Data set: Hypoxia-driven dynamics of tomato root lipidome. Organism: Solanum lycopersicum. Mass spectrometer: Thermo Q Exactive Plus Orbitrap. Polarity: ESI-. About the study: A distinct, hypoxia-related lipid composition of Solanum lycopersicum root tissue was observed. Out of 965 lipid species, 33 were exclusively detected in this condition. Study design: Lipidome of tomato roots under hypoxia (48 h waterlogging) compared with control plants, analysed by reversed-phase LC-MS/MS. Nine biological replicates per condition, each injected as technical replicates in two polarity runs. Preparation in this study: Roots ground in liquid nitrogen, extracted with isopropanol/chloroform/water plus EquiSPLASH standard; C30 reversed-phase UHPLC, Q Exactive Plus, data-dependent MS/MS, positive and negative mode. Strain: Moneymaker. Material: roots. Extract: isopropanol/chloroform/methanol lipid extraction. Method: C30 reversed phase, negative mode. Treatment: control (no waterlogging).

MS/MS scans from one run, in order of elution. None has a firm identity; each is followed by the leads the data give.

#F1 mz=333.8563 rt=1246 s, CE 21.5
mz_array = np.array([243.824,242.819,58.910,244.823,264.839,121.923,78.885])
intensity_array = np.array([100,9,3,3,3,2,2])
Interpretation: Reads as inorganic or metal-containing ion. A better scan would help confirm this.

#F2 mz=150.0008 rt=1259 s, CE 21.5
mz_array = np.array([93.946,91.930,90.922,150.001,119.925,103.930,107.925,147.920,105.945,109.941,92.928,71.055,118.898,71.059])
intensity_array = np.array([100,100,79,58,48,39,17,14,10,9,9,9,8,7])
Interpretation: Reads as inorganic or metal-containing ion. The spectrum may be mixed.

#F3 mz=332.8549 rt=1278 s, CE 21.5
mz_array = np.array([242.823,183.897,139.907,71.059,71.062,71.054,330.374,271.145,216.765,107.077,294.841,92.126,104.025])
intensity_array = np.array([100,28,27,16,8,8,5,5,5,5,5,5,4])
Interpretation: Reads as inorganic or metal-containing ion.

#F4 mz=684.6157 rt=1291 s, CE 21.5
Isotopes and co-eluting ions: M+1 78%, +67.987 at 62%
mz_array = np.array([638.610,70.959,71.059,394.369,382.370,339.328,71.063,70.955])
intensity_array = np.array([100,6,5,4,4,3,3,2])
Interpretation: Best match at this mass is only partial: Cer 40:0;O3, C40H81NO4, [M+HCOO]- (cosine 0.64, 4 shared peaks). Ranked ion formulas (unconfirmed): C41H82NO6- (49% of fragment height). If C41H82NO6-: fragments: 638.610 C40H80NO4-, 394.369 C25H48NO2-. Losses from the precursor: CH2O2 to 638.610.

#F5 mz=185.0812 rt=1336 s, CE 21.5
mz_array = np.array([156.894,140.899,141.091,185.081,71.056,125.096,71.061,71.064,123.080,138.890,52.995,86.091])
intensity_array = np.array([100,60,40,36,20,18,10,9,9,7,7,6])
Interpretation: Losses from the precursor: CO2 to 141.091. The spectrum may be mixed.

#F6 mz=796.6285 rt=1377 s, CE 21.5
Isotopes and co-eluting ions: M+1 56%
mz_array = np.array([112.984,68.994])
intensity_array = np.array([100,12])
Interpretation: Ion formula probably C44H87NNaO9-. This ion alone may not settle the call.

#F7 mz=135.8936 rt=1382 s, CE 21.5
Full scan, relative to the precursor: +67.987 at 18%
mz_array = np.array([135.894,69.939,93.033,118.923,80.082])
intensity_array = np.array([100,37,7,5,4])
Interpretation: Reads as inorganic or metal-containing ion.

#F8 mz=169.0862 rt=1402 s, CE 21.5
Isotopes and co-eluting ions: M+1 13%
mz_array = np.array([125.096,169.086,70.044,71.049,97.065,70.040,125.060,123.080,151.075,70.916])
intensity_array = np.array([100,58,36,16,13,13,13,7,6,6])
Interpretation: Losses from the precursor: CO2 to 125.096.

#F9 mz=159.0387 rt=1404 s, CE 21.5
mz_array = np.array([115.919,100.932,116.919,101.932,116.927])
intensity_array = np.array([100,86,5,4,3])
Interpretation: Reads as inorganic or metal-containing ion. The spectrum may be mixed.

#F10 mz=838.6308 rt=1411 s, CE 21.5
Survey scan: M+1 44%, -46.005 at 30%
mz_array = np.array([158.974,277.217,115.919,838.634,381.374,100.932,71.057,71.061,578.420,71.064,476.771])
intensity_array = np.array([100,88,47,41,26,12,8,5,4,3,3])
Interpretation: Ion formula probably C48H89NO8P-. Much of the strong signal is not assigned to this ion.

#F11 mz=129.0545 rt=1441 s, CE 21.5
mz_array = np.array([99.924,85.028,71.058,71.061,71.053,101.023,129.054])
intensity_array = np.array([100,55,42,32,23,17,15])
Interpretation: Unknown. The spectrum may be mixed.

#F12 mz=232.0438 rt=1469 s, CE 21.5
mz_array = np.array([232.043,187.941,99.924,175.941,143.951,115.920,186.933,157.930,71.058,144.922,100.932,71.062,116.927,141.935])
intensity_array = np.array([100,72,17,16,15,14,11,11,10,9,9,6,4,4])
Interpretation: Reads as inorganic or metal-containing ion. The spectrum may be mixed.

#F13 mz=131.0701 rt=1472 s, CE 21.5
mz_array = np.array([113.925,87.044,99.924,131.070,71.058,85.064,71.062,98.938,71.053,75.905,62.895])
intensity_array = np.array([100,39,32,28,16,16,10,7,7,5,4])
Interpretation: No confident match or formula. The spectrum may be mixed.

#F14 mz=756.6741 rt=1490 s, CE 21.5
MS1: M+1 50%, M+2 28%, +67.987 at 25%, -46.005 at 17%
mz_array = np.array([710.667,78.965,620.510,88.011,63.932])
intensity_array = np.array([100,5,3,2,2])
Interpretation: Ranked ion formulas (unconfirmed): C45H90NO7- (55% of fragment height). Losses from the precursor: CH2O2 to 710.667.

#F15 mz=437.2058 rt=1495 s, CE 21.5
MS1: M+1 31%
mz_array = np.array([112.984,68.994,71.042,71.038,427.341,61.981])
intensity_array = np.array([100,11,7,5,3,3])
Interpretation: Ion formula probably C23H30N2NaO5-. This ion alone may not settle the call.
